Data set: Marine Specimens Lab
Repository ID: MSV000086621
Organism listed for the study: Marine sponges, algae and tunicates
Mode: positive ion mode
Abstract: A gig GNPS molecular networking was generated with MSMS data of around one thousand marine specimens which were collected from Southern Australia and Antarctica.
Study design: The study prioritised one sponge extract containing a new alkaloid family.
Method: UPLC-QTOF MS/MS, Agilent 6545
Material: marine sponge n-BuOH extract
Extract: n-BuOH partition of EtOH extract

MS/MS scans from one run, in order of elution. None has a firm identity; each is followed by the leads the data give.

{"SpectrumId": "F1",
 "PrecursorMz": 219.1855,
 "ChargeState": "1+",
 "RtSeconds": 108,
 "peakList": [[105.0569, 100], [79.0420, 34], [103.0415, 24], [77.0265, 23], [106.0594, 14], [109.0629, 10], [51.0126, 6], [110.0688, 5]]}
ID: C14H23N2+; most likely C14H22N2 as [M+H]+. No structure assigned. Class: Benzene and substituted derivatives. A better scan would help confirm this.

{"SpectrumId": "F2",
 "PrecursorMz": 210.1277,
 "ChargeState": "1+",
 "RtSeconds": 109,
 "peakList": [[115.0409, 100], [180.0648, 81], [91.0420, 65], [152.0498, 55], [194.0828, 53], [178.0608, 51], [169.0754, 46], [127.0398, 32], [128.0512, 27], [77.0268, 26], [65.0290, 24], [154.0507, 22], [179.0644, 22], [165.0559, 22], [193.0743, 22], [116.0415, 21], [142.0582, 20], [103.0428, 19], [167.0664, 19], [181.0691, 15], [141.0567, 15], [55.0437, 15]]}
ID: No formula scored well. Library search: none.

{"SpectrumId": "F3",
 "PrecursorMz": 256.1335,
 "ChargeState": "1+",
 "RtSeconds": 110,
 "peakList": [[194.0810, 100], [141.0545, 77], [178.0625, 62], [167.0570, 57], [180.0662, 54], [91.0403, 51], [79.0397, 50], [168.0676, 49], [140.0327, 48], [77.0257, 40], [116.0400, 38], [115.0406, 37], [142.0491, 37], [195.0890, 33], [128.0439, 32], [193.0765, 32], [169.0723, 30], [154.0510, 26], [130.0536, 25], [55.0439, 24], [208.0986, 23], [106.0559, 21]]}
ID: No formula scored well. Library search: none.

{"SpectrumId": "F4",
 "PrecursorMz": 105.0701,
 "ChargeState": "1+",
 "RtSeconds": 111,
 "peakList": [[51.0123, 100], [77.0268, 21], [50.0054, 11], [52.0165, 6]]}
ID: Best ion formula, uncertain: C8H9+. Some main peaks are unassigned, so the spectrum may be mixed.

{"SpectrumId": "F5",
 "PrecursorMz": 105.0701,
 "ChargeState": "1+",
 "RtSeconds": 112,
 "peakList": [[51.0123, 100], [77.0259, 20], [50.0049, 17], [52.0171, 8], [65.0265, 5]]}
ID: Best ion formula, uncertain: C8H9+. Some main peaks are unassigned, so the spectrum may be mixed.

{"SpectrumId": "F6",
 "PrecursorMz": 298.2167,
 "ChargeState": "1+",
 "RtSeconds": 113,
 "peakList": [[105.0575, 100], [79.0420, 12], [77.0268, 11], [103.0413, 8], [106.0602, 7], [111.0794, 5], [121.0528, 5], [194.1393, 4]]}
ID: Ranked ion formulas (unconfirmed): C20H28NO+ (score 0.78, explains 60%). If right, neutral C20H27NO, [M+H]+. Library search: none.

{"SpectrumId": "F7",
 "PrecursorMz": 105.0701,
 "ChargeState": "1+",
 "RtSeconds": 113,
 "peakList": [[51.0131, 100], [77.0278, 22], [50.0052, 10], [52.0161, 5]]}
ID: Best ion formula, uncertain: C8H9+. Some main peaks are unassigned, so the spectrum may be mixed.

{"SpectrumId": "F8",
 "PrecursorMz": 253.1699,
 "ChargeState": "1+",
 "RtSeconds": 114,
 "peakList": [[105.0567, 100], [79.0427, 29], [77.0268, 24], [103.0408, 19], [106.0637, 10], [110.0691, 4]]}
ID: The ion is C17H21N2+. A better scan would help confirm this.
Fragment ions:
106.0637 = C7H8N+

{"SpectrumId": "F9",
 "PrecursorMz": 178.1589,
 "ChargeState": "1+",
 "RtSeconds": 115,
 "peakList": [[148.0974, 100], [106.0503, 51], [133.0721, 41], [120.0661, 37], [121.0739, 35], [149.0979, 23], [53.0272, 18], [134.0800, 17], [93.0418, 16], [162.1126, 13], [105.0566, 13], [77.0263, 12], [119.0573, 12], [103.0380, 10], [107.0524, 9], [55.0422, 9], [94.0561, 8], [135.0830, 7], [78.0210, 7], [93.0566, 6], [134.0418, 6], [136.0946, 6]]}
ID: No formula scored well. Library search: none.

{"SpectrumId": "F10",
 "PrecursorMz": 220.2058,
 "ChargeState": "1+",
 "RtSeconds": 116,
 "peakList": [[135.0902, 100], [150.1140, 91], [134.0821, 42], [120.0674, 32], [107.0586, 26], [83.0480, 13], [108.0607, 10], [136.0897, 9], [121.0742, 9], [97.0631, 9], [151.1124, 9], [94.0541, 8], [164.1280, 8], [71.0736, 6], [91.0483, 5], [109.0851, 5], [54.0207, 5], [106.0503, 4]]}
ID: Best ion formula, uncertain: C15H26N+. A better scan would help confirm this. Some main peaks are unassigned, so the spectrum may be mixed.

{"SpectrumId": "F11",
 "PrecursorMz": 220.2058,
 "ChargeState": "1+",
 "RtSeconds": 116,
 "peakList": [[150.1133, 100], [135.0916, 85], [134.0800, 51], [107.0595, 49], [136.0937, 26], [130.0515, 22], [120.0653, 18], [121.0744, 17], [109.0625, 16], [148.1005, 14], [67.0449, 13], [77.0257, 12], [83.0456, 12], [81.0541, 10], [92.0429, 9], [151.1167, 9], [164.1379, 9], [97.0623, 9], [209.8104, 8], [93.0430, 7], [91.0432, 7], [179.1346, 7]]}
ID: Best ion formula, uncertain: C15H26N+. A better scan would help confirm this. Some main peaks are unassigned, so the spectrum may be mixed.

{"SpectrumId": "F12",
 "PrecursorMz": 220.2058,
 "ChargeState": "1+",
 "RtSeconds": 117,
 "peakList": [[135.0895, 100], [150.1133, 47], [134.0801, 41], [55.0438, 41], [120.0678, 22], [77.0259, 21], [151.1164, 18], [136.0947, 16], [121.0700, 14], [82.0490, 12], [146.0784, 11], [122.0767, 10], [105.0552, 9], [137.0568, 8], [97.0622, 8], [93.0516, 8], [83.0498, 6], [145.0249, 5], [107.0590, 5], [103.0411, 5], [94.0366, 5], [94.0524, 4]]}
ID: Best ion formula, uncertain: C15H26N+. A better scan would help confirm this. Some main peaks are unassigned, so the spectrum may be mixed.

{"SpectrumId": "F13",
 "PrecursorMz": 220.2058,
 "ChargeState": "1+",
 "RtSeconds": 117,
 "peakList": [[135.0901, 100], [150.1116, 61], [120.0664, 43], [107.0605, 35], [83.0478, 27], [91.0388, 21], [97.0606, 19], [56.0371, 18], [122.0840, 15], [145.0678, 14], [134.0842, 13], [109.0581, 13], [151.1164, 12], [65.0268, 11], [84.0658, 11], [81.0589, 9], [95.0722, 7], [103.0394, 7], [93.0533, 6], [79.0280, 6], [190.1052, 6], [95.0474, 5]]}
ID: Best ion formula, uncertain: C15H26N+. A better scan would help confirm this. Some main peaks are unassigned, so the spectrum may be mixed.

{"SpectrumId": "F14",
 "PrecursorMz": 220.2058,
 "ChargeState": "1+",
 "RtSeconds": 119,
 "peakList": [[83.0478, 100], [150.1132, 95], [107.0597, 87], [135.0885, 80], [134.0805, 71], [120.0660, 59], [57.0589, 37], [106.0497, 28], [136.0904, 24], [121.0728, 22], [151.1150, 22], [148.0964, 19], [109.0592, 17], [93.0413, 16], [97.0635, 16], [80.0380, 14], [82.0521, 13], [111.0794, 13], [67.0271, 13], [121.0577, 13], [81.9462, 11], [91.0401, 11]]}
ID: Best ion formula, uncertain: C15H26N+. A better scan would help confirm this. Some main peaks are unassigned, so the spectrum may be mixed.

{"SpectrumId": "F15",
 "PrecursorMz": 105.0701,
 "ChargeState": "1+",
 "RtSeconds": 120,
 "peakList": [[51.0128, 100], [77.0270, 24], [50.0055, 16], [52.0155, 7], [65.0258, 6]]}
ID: Best ion formula, uncertain: C8H9+. Some main peaks are unassigned, so the spectrum may be mixed.

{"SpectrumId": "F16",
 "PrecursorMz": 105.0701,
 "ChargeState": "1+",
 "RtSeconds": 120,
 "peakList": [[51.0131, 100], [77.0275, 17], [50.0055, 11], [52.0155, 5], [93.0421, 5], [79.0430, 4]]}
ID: Best ion formula, uncertain: C8H9+. Some main peaks are unassigned, so the spectrum may be mixed.

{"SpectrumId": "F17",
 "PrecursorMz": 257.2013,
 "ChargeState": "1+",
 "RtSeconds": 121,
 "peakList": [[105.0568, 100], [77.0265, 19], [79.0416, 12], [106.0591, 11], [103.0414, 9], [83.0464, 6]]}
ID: Ranked ion formulas (unconfirmed): C17H25N2+ (score 0.31, explains 56%). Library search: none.

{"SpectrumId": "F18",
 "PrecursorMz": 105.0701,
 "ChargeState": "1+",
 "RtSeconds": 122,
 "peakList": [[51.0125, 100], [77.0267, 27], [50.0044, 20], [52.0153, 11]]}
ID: Best ion formula, uncertain: C8H9+. Some main peaks are unassigned, so the spectrum may be mixed.

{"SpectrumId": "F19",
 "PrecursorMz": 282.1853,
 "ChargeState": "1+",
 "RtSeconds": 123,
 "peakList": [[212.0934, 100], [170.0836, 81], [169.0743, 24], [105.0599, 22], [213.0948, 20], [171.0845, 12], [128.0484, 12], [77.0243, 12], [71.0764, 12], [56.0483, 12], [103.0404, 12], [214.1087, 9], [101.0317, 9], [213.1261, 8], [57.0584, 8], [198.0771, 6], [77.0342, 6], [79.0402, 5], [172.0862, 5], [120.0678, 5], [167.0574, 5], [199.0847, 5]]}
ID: Best ion formula, uncertain: C19H24NO+. A better scan would help confirm this. Some main peaks are unassigned, so the spectrum may be mixed.

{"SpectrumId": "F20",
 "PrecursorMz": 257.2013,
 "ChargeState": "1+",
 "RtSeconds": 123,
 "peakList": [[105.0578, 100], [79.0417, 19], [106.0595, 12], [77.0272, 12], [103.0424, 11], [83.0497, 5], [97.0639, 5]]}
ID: Ranked ion formulas (unconfirmed): C17H25N2+ (score 0.36, explains 54%). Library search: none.

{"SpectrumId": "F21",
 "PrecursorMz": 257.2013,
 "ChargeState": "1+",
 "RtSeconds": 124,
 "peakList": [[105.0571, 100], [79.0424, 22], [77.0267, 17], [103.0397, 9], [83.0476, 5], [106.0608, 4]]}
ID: Ranked ion formulas (unconfirmed): C17H25N2+ (score 0.29, explains 51%). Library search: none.

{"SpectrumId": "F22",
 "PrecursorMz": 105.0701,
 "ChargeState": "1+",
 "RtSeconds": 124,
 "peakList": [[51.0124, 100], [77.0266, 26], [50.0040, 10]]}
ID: Best ion formula, uncertain: C8H9+. Some main peaks are unassigned, so the spectrum may be mixed.
